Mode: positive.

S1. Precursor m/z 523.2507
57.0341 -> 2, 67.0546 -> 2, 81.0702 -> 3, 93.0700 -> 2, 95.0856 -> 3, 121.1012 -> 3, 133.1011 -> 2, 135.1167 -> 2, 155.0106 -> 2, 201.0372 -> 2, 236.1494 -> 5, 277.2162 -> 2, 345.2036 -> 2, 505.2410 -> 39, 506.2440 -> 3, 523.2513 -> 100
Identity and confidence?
Likely formula C25H40O10 ([M+Na]+, ion C25H40NaO10+). This scan alone may not settle the call. Estimated probability 0.74. tR 3.6 min.
Peak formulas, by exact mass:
- 523.2513: C25H40NaO10+ precursor
- 505.2410: C25H38NaO9+ (loss of H2O)
- 345.2036: C19H30NaO4+ (loss of C6H10O6)
- 277.2162: C18H29O2+
- 201.0372: C6H10NaO6+
- 135.1167: C10H15+
- 133.1011: C10H13+
- 121.1012: C9H13+
- 95.0856: C7H11+
- 93.0700: C7H9+
- 81.0702: C6H9+
- 67.0546: C5H7+
- 57.0341: C3H5O+

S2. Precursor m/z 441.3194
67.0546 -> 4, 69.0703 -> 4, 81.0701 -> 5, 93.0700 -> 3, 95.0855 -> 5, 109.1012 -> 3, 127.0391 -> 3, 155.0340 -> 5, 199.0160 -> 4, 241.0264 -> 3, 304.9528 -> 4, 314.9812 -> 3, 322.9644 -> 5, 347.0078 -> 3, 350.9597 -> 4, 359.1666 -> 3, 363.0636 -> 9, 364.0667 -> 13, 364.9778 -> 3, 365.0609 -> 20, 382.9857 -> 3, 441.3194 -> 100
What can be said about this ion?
Fragments with one fitting formula: 127.0391 C6H7O3+, 109.1012 C8H13+, 95.0855 C7H11+, 93.0700 C7H9+, 81.0701 C6H9+, 69.0703 C5H9+, 67.0546 C5H7+. tR 3.6 min.

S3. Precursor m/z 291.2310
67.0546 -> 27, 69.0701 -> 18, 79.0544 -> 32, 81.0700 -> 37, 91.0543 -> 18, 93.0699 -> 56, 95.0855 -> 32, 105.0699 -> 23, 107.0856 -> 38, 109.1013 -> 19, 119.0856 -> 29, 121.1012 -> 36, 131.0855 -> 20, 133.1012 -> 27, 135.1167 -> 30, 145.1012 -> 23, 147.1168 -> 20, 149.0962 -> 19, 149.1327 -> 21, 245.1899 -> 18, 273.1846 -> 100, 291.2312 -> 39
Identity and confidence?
The ion is C19H31O2+. Estimated probability 1.00. tR 3.9 min.
Peak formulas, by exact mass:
- 291.2312: C19H31O2+ precursor
- 245.1899: C17H25O+ (loss of C2H6O)
- 149.1327: C11H17+ (loss of C8H14O2)
- 149.0962: C10H13O+ (loss of C9H18O)
- 147.1168: C11H15+ (loss of C8H16O2)
- 145.1012: C11H13+ (loss of C8H18O2)
- 135.1167: C10H15+ (loss of C9H16O2)
- 133.1012: C10H13+ (loss of C9H18O2)
- 131.0855: C10H11+ (loss of C9H20O2)
- 121.1012: C9H13+ (loss of C10H18O2)
- 119.0856: C9H11+ (loss of C10H20O2)
- 109.1013: C8H13+ (loss of C11H18O2)
- 107.0856: C8H11+ (loss of C11H20O2)
- 105.0699: C8H9+ (loss of C11H22O2)
- 95.0855: C7H11+ (loss of C12H20O2)
- 93.0699: C7H9+ (loss of C12H22O2)
- 91.0543: C7H7+
- 81.0700: C6H9+
- 79.0544: C6H7+
- 69.0701: C5H9+
- 67.0546: C5H7+

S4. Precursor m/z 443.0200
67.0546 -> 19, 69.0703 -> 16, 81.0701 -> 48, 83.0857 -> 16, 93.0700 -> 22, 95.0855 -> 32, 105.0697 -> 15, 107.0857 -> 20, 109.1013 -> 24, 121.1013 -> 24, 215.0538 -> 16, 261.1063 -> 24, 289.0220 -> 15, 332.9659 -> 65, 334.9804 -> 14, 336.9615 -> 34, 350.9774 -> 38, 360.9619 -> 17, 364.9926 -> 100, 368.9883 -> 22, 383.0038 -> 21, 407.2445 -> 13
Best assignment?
Fragments with one fitting formula: 121.1013 C9H13+, 109.1013 C8H13+, 107.0857 C8H11+, 105.0697 C8H9+, 95.0855 C7H11+, 93.0700 C7H9+, 83.0857 C6H11+, 81.0701 C6H9+, 69.0703 C5H9+, 67.0546 C5H7+. tR 3.6 min.

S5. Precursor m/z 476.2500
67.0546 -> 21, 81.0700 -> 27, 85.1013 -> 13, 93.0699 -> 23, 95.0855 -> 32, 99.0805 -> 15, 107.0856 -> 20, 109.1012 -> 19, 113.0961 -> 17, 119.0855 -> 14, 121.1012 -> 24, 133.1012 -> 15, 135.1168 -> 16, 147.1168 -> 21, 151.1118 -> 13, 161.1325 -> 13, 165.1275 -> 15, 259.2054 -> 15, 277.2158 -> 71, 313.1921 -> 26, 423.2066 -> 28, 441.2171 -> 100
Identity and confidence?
Fragments with one fitting formula: 165.1275 C11H17O+, 161.1325 C12H17+, 151.1118 C10H15O+, 147.1168 C11H15+, 135.1168 C10H15+, 133.1012 C10H13+, 121.1012 C9H13+, 119.0855 C9H11+, 113.0961 C7H13O+, 109.1012 C8H13+, 107.0856 C8H11+, 99.0805 C6H11O+, 95.0855 C7H11+, 93.0699 C7H9+, 85.1013 C6H13+, 81.0700 C6H9+, 67.0546 C5H7+. tR 3.8 min.

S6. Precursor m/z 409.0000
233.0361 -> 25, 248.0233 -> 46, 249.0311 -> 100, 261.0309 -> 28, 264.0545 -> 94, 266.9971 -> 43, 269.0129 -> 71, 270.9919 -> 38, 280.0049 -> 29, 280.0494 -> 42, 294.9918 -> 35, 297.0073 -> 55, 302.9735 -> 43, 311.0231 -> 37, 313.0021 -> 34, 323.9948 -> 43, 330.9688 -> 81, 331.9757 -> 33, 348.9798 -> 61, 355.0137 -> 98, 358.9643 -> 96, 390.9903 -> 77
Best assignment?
Precursor loses H2O to 390.9903, C2H4O2 to 348.9798, H3PO4 to 311.0231. Formula candidates: C14H16ClO8P2+ (score 0.28, explains 100%); C20H12Cl2NaO4+ (score 0.13, explains 100%). tR 3.8 min.

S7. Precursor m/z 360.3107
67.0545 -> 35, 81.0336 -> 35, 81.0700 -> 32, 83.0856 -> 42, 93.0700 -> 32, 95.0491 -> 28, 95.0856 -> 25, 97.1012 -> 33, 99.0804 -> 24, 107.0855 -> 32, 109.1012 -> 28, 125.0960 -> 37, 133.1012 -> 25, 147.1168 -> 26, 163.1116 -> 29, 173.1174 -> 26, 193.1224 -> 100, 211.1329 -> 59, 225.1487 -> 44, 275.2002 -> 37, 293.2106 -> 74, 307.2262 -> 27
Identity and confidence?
Likely formula C20H38O4 ([M+NH4]+, ion C20H42NO4+). This scan alone may not settle the call. Estimated probability 0.80. tR 3.8 min.
Peak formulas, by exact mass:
- 193.1224: C12H17O2+ (loss of C8H25NO2)
- 173.1174: C9H17O3+ (loss of C11H25NO)
- 163.1116: C11H15O+ (loss of C9H27NO3)
- 147.1168: C11H15+
- 133.1012: C10H13+
- 125.0960: C8H13O+
- 109.1012: C8H13+
- 107.0855: C8H11+
- 99.0804: C6H11O+
- 97.1012: C7H13+
- 95.0856: C7H11+
- 95.0491: C6H7O+
- 93.0700: C7H9+
- 83.0856: C6H11+
- 81.0700: C6H9+
- 81.0336: C5H5O+
- 67.0545: C5H7+

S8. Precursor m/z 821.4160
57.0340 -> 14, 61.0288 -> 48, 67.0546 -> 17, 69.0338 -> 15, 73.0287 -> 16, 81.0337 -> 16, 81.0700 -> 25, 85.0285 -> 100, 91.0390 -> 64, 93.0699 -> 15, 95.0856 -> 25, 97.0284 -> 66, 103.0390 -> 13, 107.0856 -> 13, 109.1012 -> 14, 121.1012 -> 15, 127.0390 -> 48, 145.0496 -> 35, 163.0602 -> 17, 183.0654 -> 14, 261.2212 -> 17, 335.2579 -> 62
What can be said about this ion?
Best ion formula, uncertain: C39H65O18+. Estimated probability 0.56. tR 3.6 min.
Peak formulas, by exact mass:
- 335.2579: C21H35O3+
- 261.2212: C18H29O+
- 183.0654: C9H11O4+
- 163.0602: C6H11O5+
- 145.0496: C6H9O4+
- 127.0390: C6H7O3+
- 121.1012: C9H13+
- 109.1012: C8H13+
- 107.0856: C8H11+
- 103.0390: C4H7O3+
- 97.0284: C5H5O2+
- 95.0856: C7H11+
- 93.0699: C7H9+
- 91.0390: C3H7O3+
- 85.0285: C4H5O2+
- 81.0700: C6H9+
- 81.0337: C5H5O+
- 73.0287: C3H5O2+
- 69.0338: C4H5O+
- 67.0546: C5H7+
- 61.0288: C2H5O2+
- 57.0340: C3H5O+

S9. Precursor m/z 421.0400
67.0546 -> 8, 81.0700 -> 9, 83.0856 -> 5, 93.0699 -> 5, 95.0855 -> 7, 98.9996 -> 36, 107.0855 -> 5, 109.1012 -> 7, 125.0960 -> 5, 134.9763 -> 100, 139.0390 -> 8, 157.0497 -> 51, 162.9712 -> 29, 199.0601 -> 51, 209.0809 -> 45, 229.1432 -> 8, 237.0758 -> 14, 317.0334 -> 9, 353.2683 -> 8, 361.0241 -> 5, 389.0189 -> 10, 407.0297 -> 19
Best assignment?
Fragments with one fitting formula: 139.0390 C7H7O3+, 109.1012 C8H13+, 107.0855 C8H11+, 95.0855 C7H11+, 93.0699 C7H9+, 81.0700 C6H9+, 67.0546 C5H7+. tR 3.7 min.

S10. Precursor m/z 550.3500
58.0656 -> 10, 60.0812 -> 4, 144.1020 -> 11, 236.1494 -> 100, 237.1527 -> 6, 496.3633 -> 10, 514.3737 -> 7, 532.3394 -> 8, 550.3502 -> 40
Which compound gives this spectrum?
Fragments with one fitting formula: 144.1020 C7H14NO2+, 58.0656 C3H8N+. tR 3.8 min.

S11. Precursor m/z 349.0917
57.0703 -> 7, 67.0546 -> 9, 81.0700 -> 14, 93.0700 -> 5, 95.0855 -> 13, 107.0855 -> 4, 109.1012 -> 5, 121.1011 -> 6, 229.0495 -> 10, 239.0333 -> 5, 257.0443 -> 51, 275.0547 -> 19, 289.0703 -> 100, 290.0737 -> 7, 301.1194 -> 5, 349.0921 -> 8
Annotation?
Best ion formula, uncertain: C17H17O8+. Estimated probability 0.59. tR 3.9 min.
Peak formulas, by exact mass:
- 349.0921: C17H17O8+ precursor
- 289.0703: C15H13O6+ (loss of C2H4O2)
- 275.0547: C14H11O6+ (loss of C3H6O2)
- 257.0443: C14H9O5+ (loss of C3H8O3)
- 229.0495: C13H9O4+ (loss of C4H8O4)
- 121.1011: C9H13+
- 107.0855: C8H11+
- 95.0855: C7H11+
- 93.0700: C7H9+
- 81.0700: C6H9+
- 67.0546: C5H7+
- 57.0703: C4H9+

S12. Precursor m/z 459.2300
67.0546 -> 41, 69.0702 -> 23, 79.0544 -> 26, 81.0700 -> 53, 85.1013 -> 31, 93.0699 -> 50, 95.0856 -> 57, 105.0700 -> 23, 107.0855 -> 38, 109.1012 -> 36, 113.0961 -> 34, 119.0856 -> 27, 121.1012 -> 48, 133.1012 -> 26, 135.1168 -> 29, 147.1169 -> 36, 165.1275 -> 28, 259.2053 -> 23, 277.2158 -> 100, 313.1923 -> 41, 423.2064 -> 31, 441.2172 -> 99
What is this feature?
Fragments with one fitting formula: 165.1275 C11H17O+, 147.1169 C11H15+, 135.1168 C10H15+, 133.1012 C10H13+, 121.1012 C9H13+, 119.0856 C9H11+, 113.0961 C7H13O+, 109.1012 C8H13+, 107.0855 C8H11+, 105.0700 C8H9+, 95.0856 C7H11+, 93.0699 C7H9+, 85.1013 C6H13+, 81.0700 C6H9+, 79.0544 C6H7+, 69.0702 C5H9+, 67.0546 C5H7+. Formula candidates: C26H36O5P+ (score 0.12, explains 100%). tR 3.8 min.

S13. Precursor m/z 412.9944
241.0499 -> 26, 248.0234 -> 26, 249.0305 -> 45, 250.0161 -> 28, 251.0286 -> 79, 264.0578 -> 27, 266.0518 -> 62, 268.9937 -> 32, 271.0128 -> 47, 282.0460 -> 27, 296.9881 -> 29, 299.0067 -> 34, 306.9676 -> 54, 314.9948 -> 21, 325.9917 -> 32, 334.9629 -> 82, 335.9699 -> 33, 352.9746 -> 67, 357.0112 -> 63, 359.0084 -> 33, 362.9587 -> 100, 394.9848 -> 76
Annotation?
Precursor loses H2O to 394.9848, C2H4O2 to 352.9746. tR 3.8 min.

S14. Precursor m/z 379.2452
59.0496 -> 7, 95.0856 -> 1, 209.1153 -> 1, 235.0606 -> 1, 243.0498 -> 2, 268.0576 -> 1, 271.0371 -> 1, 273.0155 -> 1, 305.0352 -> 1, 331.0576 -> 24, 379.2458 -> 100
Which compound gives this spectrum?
Best ion formula, uncertain: C22H35O5+. This scan alone may not settle the call. tR 3.9 min.

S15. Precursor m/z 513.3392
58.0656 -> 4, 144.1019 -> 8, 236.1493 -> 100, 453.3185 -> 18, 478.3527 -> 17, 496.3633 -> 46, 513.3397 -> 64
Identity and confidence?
Precursor loses C2H4O2 to 453.3185. Fragments with one fitting formula: 144.1019 C7H14NO2+. tR 3.5 min.

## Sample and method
Source given for the study: environmental samples
MS platform: Q Exactive
Preparation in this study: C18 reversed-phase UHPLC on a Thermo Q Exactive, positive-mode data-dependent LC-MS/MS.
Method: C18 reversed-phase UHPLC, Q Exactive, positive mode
Title: EMP 500 Metabolomics
